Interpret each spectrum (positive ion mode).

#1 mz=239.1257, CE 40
minor (up to 5%) | 67.0548 [C5H7+] / 79.0547 [C6H7+] / 81.0702 [C6H9+] / 91.0547 [C7H7+] / 93.0702 [C7H9+] / 95.0496 [C6H7O+] / 105.0702 [C8H9+] / 107.0858 [C8H11+] / 109.0647 [C7H9O+] / 119.0494 [C8H7O+] / 119.0855 [C9H11+] / 133.0645 [C9H9O+] / 133.1014 [C10H13+] / 137.0599 [C8H9O2+] / 147.0440 / 149.0960 [C10H13O+] / 161.0964 [C11H13O+] / 166.1221 / 175.0395 / 175.1127 / 179.1067 [C11H15O2+] / 193.1234 / 207.0991 [C10H16NaO3+] / 221.0799 / 221.1143 / 221.1649
moderate (5 to 25%) | 207.0650
major (over 25%) | 239.1260 [precursor]
What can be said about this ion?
Ion formula probably C11H20NaO4+. The call may need more than this one scan. The spectrum may be mixed. tR 5.4 min.

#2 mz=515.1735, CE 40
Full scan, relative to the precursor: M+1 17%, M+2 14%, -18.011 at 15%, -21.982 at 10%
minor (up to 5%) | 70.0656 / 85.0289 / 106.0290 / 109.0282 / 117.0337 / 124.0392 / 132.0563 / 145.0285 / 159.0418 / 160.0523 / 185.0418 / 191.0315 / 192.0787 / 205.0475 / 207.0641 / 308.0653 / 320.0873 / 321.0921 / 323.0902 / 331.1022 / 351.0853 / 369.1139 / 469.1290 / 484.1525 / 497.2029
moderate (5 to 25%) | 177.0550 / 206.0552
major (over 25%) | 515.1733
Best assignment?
Small ions: 85.0289 C4H5O2+, 70.0656 C4H8N+. No formula scored well. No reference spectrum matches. tR 5.4 min.

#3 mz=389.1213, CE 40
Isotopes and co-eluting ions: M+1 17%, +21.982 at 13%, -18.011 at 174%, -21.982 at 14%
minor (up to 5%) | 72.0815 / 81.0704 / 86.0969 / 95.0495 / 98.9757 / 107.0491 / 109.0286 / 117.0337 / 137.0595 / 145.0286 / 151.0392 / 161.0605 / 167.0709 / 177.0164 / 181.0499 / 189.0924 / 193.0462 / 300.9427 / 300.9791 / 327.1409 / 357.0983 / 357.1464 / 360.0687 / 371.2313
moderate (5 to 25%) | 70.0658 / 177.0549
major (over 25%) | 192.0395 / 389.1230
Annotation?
Small ions: 86.0969 C5H12N+, 70.0658 C4H8N+. No formula scored well. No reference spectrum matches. tR 5.4 min.

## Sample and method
Organism: Triticum aestivum
MS platform: Thermo Q Exactive HF-X Orbitrap
Sample metadata: extract: 80% methanol; material: grain; strain: Zhengmai 7698; method: positive polarity, C18; sample source: wheat grains; cultivar: ZM7698
Title: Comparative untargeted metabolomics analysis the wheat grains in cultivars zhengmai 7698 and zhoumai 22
